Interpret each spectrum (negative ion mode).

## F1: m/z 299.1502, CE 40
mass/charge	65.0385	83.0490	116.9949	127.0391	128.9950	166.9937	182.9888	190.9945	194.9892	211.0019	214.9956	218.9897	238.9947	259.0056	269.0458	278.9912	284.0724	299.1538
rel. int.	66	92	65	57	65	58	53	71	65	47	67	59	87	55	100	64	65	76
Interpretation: Unknown. The spectrum may be mixed. Retention time: 344 s.

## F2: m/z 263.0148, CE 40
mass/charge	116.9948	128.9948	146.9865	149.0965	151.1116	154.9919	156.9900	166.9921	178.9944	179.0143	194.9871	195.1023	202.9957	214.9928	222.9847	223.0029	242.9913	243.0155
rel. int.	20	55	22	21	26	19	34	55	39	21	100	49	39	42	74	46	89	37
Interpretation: Not annotated. The spectrum may be mixed. Retention time: 346 s.

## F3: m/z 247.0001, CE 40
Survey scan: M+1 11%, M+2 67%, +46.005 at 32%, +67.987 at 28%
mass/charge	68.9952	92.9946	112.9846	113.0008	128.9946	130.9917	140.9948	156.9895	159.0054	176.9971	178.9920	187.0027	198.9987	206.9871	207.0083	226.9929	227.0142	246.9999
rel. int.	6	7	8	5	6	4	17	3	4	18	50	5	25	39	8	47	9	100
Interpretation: Composition C8H2F7O-; not identified further. Retention time: 358 s.

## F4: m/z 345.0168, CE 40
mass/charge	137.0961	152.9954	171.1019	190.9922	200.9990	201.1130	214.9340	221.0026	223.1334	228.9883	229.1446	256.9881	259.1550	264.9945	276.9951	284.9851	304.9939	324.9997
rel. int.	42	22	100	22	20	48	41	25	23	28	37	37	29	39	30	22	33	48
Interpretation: Likely metal adduct ion. The spectrum may be mixed. Retention time: 359 s.

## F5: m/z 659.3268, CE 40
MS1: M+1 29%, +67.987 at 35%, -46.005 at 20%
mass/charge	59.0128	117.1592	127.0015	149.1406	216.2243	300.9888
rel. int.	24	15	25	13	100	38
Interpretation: Candidate ion formulas, none certain: C40H46F3N2OS- 0.24. Retention time: 361 s.

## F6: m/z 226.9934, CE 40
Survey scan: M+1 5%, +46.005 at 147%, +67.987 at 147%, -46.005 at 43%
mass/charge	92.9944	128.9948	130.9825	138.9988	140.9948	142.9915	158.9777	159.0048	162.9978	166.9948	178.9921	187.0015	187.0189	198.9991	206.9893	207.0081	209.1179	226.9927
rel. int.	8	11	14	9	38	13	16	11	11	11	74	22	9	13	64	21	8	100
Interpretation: Best ion formula, uncertain: C5H2F7O2-. Retention time: 363 s.

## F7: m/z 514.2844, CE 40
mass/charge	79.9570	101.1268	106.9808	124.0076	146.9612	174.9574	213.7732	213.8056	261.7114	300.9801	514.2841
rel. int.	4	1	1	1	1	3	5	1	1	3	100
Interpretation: Composition C26H44NO7S-; not identified further. The spectrum may be mixed. Retention time: 365 s.

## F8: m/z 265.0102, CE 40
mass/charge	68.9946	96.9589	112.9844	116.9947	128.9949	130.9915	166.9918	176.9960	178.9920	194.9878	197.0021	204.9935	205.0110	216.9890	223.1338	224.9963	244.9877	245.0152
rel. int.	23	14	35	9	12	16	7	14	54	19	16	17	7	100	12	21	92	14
ion	CF3-	-	C2F3O2-	C5F3-	-	-	-	C7HF4O- loss of CH3F3O	-	C4HF6O2- loss of C4H3F	-	-	-	C7F7- loss of CH4O2	-	-	-	-
Interpretation: Best ion formula, uncertain: C8H4F7O2-. Another ion of the same compound would help confirm this. The spectrum may be mixed. Retention time: 368 s.

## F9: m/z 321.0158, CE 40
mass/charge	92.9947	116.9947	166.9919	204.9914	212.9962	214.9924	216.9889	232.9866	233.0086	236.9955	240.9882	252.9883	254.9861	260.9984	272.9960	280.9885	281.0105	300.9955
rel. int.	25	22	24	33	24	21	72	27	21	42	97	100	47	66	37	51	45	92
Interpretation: No confident match or formula. The spectrum may be mixed. Retention time: 371 s.

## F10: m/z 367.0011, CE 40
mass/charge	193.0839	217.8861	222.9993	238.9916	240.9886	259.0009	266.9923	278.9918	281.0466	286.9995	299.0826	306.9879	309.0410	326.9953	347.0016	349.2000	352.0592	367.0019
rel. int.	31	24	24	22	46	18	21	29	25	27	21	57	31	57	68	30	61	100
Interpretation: Likely metal adduct ion. The spectrum may be mixed. Retention time: 374 s.

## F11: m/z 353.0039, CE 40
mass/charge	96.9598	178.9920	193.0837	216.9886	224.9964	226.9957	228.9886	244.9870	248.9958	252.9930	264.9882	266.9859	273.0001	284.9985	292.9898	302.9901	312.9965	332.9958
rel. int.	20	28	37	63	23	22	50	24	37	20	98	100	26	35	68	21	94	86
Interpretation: Precursor loses HF to 332.9958. The spectrum may be mixed. Retention time: 380 s.

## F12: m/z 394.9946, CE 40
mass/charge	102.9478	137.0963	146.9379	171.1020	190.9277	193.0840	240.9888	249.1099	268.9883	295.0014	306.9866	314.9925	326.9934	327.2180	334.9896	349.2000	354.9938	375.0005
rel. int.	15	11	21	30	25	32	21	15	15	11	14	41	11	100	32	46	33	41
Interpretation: Unassigned. The spectrum may be mixed. Retention time: 382 s.

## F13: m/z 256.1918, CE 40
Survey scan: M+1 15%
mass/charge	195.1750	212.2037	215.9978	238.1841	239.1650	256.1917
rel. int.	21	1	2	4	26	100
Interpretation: Ion C14H26NO3-, likely [M-H]- of C14H27NO3; structure open. Retention time: 393 s.

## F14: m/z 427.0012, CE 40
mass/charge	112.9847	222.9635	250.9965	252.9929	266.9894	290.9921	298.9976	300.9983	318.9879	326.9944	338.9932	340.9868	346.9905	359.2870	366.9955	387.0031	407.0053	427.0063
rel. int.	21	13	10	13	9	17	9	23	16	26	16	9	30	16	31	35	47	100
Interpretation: Likely metal adduct ion. The spectrum may be mixed. Retention time: 395 s.

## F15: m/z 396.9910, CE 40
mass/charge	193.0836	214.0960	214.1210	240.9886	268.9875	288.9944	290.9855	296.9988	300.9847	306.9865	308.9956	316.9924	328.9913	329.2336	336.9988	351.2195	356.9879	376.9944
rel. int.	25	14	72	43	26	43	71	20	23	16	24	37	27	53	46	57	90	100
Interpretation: Likely metal adduct ion. The spectrum may be mixed. Retention time: 398 s.

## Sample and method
Organism: Triticum aestivum
Mass spectrometer: Thermo Q Exactive HF-X Orbitrap
Preparation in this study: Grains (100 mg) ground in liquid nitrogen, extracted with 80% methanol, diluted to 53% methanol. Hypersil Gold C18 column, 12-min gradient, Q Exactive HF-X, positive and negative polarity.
Extract: 80% methanol
Method: negative polarity, C18
Strain: Zhoumai 22
Material: grain
This injection: chromatography: Reversed phase; Thermo Hypersil GOLD C18 (100 x 2.1mm, 1.9um)
Project: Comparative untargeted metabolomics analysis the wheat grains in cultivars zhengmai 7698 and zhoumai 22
